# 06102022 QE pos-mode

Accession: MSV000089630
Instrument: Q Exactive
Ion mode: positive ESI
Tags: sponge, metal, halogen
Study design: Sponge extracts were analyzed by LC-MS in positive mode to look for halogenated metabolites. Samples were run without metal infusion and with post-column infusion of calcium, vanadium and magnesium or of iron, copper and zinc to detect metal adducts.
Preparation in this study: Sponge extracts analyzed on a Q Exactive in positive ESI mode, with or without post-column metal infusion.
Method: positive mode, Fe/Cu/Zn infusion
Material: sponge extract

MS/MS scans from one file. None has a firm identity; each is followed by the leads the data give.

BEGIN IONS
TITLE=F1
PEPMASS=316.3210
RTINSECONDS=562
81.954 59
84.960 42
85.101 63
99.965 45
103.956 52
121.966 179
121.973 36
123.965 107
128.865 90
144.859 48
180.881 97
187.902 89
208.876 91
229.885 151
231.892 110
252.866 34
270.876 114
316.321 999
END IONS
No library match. Formula: undetermined.

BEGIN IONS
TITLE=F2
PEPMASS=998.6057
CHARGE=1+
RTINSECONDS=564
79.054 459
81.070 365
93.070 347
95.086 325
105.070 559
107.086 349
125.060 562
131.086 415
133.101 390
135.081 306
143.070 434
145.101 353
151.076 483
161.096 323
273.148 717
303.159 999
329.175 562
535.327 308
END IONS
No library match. Formula: undetermined.

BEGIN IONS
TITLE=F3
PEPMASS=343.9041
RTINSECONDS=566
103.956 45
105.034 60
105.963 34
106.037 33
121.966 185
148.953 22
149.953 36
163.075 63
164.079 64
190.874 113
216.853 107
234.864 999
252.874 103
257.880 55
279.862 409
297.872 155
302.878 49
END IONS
Reads as inorganic or metal-containing ion.

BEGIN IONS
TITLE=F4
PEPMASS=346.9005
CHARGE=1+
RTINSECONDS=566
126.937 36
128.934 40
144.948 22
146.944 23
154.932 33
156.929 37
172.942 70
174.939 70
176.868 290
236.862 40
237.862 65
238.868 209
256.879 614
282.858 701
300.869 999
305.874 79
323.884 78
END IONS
Reads as inorganic or metal-containing ion.

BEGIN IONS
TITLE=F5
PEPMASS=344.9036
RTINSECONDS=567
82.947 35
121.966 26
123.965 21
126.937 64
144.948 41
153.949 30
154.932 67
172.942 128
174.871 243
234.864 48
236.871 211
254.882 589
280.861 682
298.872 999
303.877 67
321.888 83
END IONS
Reads as inorganic or metal-containing ion.

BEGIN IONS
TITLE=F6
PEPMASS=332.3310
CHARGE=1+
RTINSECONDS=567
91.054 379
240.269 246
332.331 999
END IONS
[M]+ of C23H42N: Benzyl-dimethyl-tetradecylammonium, CCCCCCCCCCCCCC[N+](C)(C)Cc1ccccc1, or an isomer much like it.
Peaks:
- 332.331 = precursor
- 240.269 = C16H34N+ (loss of C7H8)
- 91.054 = C7H7+
Possible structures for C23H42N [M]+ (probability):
- Benzyl-dimethyl-tetradecylammonium, CCCCCCCCCCCCCC[N+](C)(C)Cc1ccccc1, p=0.97
- other, p=0.03

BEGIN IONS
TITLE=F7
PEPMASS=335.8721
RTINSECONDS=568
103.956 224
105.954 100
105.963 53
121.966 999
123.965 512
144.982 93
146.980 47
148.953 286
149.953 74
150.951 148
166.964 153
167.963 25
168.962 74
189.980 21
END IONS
Reads as inorganic or metal-containing ion.

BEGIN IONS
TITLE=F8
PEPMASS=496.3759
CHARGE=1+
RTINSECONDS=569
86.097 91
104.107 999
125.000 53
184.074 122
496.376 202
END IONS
Probably LPC O-17:0, C25H54NO6P, as [M+H]+.
Peaks:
- 496.376 = precursor
- 184.074 = C5H15NO4P+
- 125.000 = C2H6O4P+
- 104.107 = C5H14NO+
- 86.097 = C5H12N+
